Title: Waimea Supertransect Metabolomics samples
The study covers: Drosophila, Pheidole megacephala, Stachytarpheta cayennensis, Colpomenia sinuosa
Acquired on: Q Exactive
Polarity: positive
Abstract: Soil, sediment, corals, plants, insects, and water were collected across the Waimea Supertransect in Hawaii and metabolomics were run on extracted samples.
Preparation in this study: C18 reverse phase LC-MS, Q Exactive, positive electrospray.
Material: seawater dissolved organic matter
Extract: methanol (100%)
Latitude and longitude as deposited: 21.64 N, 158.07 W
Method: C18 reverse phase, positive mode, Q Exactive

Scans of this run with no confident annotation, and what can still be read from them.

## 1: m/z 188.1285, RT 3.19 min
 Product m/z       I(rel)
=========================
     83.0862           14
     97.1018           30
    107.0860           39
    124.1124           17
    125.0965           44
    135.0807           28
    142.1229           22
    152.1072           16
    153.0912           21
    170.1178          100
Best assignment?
[M+H]+ of C9H17NO3; best candidate, uncertain: 9-amino-9-oxononanoic acid, NC(=O)CCCCCCCC(=O)O. Confidence 0.53.
Structure candidates for C9H17NO3 [M+H]+, most likely first: 9-amino-9-oxononanoic acid, NC(=O)CCCCCCCC(=O)O, p=0.53 | 8-amino-7-oxononanoic acid, CC(N)C(=O)CCCCCC(=O)O, p=0.07 | 8-amino-2-methyl-8-oxooctanoic acid, CC(CCCCCC(N)=O)C(=O)O, p=0.05 | not listed, p=0.35
Peaks: 170.1178 = C9H16NO2+ loss of H2O | 153.0912 = C9H13O2+ loss of H2O + NH3 | 152.1072 = C9H14NO+ loss of 2 H2O | 142.1229 = C8H16NO+ loss of CH2O2 | 135.0807 = C9H11O+ loss of 2 H2O + NH3 | 125.0965 = C8H13O+ loss of CH5NO2 | 124.1124 = C8H14N+ loss of CH2O2 + H2O | 107.0860 = C8H11+ loss of CH7NO3 | 97.1018 = C7H13+ loss of C2H5NO3 | 83.0862 = C6H11+ loss of C3H7NO3

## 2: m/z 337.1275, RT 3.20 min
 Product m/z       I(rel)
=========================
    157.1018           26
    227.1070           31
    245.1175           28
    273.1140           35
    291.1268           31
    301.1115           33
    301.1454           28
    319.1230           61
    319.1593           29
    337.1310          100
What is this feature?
Likely formula C17H20O7 ([M+H]+, ion C17H21O7+). A better scan would help confirm this. Confidence 0.79.
Peaks: 337.1310 = precursor | 273.1140 = C16H17O4+ loss of CH2O2 + H2O | 245.1175 = C15H17O3+ loss of C2H4O4 | 227.1070 = C15H15O2+ loss of C2H6O5 | 157.1018 = C12H13+ loss of C5H8O7

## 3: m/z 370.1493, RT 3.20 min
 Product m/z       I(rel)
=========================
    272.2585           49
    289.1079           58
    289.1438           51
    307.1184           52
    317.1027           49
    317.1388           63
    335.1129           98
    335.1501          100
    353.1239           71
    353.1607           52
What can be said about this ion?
Ion formula C17H24NO8+; adduct and structure open. Confidence 0.99.
Peaks: 353.1239 = C17H21O8+ loss of NH3 | 335.1129 = C17H19O7+ loss of H2O + NH3 | 317.1027 = C17H17O6+ loss of 2 H2O + NH3 | 307.1184 = C16H19O6+ loss of CH5NO2 | 289.1079 = C16H17O5+ loss of CH7NO3

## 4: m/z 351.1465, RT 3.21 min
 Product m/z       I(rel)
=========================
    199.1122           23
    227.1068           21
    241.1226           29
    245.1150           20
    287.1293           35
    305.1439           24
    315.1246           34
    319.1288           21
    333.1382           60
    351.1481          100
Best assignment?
Precursor loses H2O to 333.1382.

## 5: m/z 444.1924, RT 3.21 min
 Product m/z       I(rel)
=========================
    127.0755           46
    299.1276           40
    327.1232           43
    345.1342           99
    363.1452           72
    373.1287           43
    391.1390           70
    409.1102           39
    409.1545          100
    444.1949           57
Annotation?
Unknown.

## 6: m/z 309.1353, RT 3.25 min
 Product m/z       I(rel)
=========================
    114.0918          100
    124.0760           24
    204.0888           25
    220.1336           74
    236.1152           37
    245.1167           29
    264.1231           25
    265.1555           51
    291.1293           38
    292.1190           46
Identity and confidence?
Fragments with one fitting formula: 124.0760 C7H10NO+, 114.0918 C6H12NO+.

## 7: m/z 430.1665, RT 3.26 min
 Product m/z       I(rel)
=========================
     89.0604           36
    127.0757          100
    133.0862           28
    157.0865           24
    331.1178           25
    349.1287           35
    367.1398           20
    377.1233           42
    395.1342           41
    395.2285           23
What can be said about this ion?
Fragments with one fitting formula: 157.0865 C8H13O3+, 127.0757 C7H11O2+, 89.0604 C4H9O2+. Possible markers: 89.0604 (polyethylene glycol unit).

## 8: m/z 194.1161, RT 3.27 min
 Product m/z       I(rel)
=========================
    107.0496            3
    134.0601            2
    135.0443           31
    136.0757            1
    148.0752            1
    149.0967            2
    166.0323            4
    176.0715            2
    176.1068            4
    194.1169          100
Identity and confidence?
Ion formula probably C9H17NNaO2+. Another ion of the same compound would help confirm this.

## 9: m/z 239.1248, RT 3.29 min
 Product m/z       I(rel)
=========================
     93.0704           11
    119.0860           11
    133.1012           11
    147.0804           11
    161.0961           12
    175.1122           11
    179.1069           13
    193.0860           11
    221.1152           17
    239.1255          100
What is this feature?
Ion formula probably C11H20NaO4+. The call may need more than this one scan. Confidence 0.53.
Peaks: 239.1255 = precursor | 221.1152 = C11H18NaO3+ loss of H2O | 179.1069 = C11H15O2+ loss of H5NaO2 | 161.0961 = C11H13O+ loss of H7NaO3 | 147.0804 = C10H11O+ loss of CH9NaO3 | 133.1012 = C10H13+ loss of CH7NaO4 | 119.0860 = C9H11+ loss of C2H9NaO4 | 93.0704 = C7H9+ loss of C4H11NaO4

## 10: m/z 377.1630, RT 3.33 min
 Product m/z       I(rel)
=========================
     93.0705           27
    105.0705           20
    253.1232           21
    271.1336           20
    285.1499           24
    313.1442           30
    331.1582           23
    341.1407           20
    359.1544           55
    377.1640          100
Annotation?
Precursor loses H2O to 359.1544, CH2O2 to 331.1582. Fragments with one fitting formula: 105.0705 C8H9+, 93.0705 C7H9+. Ranked ion formulas (unconfirmed): C20H26ClN2O3+ (score 0.48, explains 90%); C19H26N2O4P+ (score 0.12, explains 90%).

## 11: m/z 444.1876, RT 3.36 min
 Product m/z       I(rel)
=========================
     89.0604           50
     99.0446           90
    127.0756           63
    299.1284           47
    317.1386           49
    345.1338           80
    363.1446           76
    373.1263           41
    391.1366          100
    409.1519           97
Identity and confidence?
Likely formula C20H26O10 ([M+NH4]+, ion C20H30NO10+). Confidence 0.94.
Peaks: 409.1519 = C20H25O9+ loss of H2O + NH3 | 363.1446 = C19H23O7+ loss of CH7NO3 | 345.1338 = C19H21O6+ loss of CH9NO4 | 317.1386 = C18H21O5+ loss of C2H9NO5 | 299.1284 = C18H19O4+ loss of C2H11NO6 | 127.0756 = C7H11O2+ | 99.0446 = C5H7O2+ | 89.0604 = C4H9O2+

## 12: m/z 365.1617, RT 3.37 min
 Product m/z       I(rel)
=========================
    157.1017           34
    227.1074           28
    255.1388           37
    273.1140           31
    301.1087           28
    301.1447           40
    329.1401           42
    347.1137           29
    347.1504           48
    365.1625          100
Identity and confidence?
Likely formula C19H24O7 ([M+H]+, ion C19H25O7+). Confidence 0.87.
Peaks: 365.1625 = precursor | 347.1504 = C19H23O6+ loss of H2O | 329.1401 = C19H21O5+ loss of 2 H2O | 301.1447 = C18H21O4+ loss of CH2O2 + H2O | 301.1087 = C17H17O5+ loss of C2H8O2 | 273.1140 = C16H17O4+ loss of C3H8O3 | 255.1388 = C17H19O2+ loss of C2H6O5 | 227.1074 = C15H15O2+ loss of C4H10O5 | 157.1017 = C12H13+

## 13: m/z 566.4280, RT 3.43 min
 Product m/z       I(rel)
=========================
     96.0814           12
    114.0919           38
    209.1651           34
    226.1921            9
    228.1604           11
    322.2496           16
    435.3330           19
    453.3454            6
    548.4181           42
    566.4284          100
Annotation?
[M+H]+ of C30H55N5O5; best candidate, uncertain: O=C1CCCCCNC(=O)CCCCCNC(=O)CCCCCNC(=O)CCCCCNC(=O)CCCCCN1. Confidence 0.58.
Structure candidates for C30H55N5O5 [M+H]+, most likely first: O=C1CCCCCNC(=O)CCCCCNC(=O)CCCCCNC(=O)CCCCCNC(=O)CCCCCN1, p=0.58 | not listed, p=0.42
Peaks: 566.4284 = precursor | 548.4181 = C30H54N5O4+ loss of H2O | 453.3454 = C24H45N4O4+ loss of C6H11NO | 435.3330 = C24H43N4O3+ loss of C6H13NO2 | 322.2496 = C18H32N3O2+ | 228.1604 = C12H22NO3+ | 226.1921 = C12H24N3O+ | 209.1651 = C12H21N2O+ | 114.0919 = C6H12NO+ | 96.0814 = C6H10N+

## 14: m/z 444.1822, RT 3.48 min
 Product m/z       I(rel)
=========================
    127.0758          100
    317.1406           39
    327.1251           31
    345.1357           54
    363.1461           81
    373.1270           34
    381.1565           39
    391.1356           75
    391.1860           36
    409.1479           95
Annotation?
Fragments with one fitting formula: 127.0758 C7H11O2+.

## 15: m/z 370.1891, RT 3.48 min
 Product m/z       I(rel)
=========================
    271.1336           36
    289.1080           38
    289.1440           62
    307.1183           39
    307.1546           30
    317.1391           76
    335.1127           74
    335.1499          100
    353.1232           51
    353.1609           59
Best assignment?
Likely calcium adduct ion: CaC17H32NO5+. Confidence 0.68.

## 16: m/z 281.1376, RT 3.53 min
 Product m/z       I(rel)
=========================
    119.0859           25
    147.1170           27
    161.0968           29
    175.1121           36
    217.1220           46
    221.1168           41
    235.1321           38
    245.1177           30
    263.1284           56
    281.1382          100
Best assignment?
Likely formula C15H20O5 ([M+H]+, ion C15H21O5+). Confidence 0.90.
Peaks: 281.1382 = precursor | 263.1284 = C15H19O4+ loss of H2O | 245.1177 = C15H17O3+ loss of 2 H2O | 175.1121 = C12H15O+ loss of C3H6O4 | 161.0968 = C11H13O+ loss of C4H8O4 | 147.1170 = C11H15+ loss of C4H6O5 | 119.0859 = C9H11+ loss of C6H10O5

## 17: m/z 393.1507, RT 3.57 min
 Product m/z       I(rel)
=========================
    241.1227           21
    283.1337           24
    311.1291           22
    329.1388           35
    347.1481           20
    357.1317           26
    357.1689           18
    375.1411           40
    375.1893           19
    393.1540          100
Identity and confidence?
Likely calcium adduct ion: CaC15H31NO6S+. Confidence 0.52.

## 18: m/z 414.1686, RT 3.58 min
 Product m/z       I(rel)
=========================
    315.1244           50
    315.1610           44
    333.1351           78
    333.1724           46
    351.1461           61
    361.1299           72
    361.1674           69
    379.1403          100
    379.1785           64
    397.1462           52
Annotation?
Reads as metal adduct ion. Confidence 0.71.

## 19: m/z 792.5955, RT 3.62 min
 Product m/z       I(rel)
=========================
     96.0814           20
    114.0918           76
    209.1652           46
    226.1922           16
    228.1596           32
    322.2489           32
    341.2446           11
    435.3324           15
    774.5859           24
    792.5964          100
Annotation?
Precursor loses H2O to 774.5859. Fragments with one fitting formula: 114.0918 C6H12NO+, 96.0814 C6H10N+.

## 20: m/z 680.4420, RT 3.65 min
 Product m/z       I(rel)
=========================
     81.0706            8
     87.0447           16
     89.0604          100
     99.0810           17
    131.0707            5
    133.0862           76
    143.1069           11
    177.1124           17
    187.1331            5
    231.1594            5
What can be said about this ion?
Tentatively OCCOCCOCCOCCOCCOCCOCCCCOCCOCCOCCOCCOCCOCCOCCO or a related isomer (C30H62O15, [M+NH4]+). Confidence 0.52.
Structure candidates for C30H62O15 [M+NH4]+, most likely first: CCOCCOCCOCCOCCOCCOCCOCCOCCOCCOCCOCCOCCOCCOCCO, p=0.30 | OCCOCCOCCOCCOCCOCCOCCCCOCCOCCOCCOCCOCCOCCOCCO, p=0.17 | not listed, p=0.53
Peaks: 231.1594 = C12H23O4+ | 187.1331 = C10H19O3+ | 177.1124 = C8H17O4+ | 143.1069 = C8H15O2+ | 133.0862 = C6H13O3+ | 131.0707 = C6H11O3+ | 99.0810 = C6H11O+ | 89.0604 = C4H9O2+ | 87.0447 = C4H7O2+ | 81.0706 = C6H9+

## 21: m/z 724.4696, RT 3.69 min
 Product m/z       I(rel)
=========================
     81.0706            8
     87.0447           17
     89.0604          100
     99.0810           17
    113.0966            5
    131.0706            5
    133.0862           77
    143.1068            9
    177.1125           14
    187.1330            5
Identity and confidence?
Ion formula probably C32H70NO16+. Confidence 0.59.
Structure candidates for C32H66O16 [M+NH4]+, most likely first: OCCOCCOCCOCCOCCOCCOCCOCCCCOCCOCCOCCOCCOCCOCCOCCO (in silico), p=0.11 | CCOCCOCCOCCOCCOCCOCCOCCOCCOCCOCCOCCOCCOCCOCCOCCO, p=0.04 | not listed, p=0.85
Peaks: 187.1330 = C10H19O3+ | 177.1125 = C8H17O4+ | 143.1068 = C8H15O2+ | 133.0862 = C6H13O3+ | 131.0706 = C6H11O3+ | 113.0966 = C7H13O+ | 99.0810 = C6H11O+ | 89.0604 = C4H9O2+ | 87.0447 = C4H7O2+ | 81.0706 = C6H9+

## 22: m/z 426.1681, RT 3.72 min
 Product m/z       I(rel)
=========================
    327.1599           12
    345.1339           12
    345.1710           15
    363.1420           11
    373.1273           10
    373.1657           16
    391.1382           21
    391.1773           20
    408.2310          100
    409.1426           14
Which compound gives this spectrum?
Likely formula C21H25ClO6 ([M+NH4]+, ion C21H29ClNO6+). Much of the strong signal is not assigned to this ion.

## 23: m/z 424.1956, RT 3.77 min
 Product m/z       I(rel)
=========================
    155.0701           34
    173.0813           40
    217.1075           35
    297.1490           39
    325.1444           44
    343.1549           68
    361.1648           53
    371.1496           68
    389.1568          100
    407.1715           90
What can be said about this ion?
Likely formula C21H26O8 ([M+NH4]+, ion C21H30NO8+). Confidence 0.92.
Peaks: 407.1715 = C21H27O8+ loss of NH3 | 371.1496 = C21H23O6+ loss of 2 H2O + NH3 | 361.1648 = C20H25O6+ loss of CH5NO2 | 343.1549 = C20H23O5+ loss of CH7NO3 | 325.1444 = C20H21O4+ loss of CH9NO4 | 297.1490 = C19H21O3+ loss of C2H9NO5 | 217.1075 = C10H17O5+ | 173.0813 = C8H13O4+ | 155.0701 = C8H11O3+

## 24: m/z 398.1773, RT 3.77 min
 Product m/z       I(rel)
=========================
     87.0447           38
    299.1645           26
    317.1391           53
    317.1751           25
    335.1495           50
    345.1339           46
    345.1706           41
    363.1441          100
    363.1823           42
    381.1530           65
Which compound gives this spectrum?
Precursor loses NH3 to 381.1530. Fragments with one fitting formula: 87.0447 C4H7O2+.

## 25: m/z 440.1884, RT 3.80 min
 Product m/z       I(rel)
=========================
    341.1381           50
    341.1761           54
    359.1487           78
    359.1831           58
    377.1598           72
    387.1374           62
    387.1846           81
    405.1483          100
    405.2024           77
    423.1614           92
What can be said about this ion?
Unassigned.

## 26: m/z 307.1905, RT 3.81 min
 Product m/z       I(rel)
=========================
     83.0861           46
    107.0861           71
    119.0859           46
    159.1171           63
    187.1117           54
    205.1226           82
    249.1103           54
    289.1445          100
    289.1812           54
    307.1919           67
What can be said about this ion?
Ion formula C18H27O4+; adduct and structure open. Confidence 1.00.
Peaks: 307.1919 = precursor | 289.1812 = C18H25O3+ loss of H2O | 205.1226 = C13H17O2+ loss of C5H10O2 | 187.1117 = C13H15O+ loss of C5H12O3 | 159.1171 = C12H15+ loss of C6H12O4 | 119.0859 = C9H11+ loss of C9H16O4 | 107.0861 = C8H11+ | 83.0861 = C6H11+

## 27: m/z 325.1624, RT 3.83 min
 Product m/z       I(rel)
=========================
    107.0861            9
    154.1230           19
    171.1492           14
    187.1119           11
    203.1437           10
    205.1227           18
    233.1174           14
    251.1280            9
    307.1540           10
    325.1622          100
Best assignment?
Ion formula probably C15H26NaO6+. Another ion of the same compound would help confirm this. Confidence 0.83.
Peaks: 325.1622 = precursor | 307.1540 = C15H24NaO5+ loss of H2O | 251.1280 = C14H19O4+ loss of CH7NaO2 | 233.1174 = C14H17O3+ loss of CH9NaO3 | 205.1227 = C13H17O2+ loss of C2H9NaO4 | 203.1437 = C14H19O+ loss of CH7NaO5 | 187.1119 = C13H15O+ loss of C2H11NaO5 | 107.0861 = C8H11+

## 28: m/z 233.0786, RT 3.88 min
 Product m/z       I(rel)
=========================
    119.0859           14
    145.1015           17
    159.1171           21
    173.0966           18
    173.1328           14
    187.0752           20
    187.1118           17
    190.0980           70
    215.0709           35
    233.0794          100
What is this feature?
Likely formula C11H14O4 ([M+Na]+, ion C11H14NaO4+).

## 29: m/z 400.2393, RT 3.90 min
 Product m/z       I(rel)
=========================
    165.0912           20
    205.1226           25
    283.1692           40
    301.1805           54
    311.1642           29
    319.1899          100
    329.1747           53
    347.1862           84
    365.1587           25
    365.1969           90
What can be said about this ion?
Not annotated.

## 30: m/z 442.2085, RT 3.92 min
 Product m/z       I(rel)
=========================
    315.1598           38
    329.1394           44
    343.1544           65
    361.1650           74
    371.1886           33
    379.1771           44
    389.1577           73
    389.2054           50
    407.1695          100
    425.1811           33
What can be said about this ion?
Ion formula C21H32NO9+; adduct and structure open. Confidence 1.00.
Peaks: 425.1811 = C21H29O9+ loss of NH3 | 389.2054 = C18H31NO8+• | 379.1771 = C20H27O7+ loss of CH5NO2 | 361.1650 = C20H25O6+ loss of CH7NO3 | 343.1544 = C20H23O5+ loss of CH9NO4 | 329.1394 = C19H21O5+ loss of C2H11NO4 | 315.1598 = C19H23O4+ loss of C2H9NO5
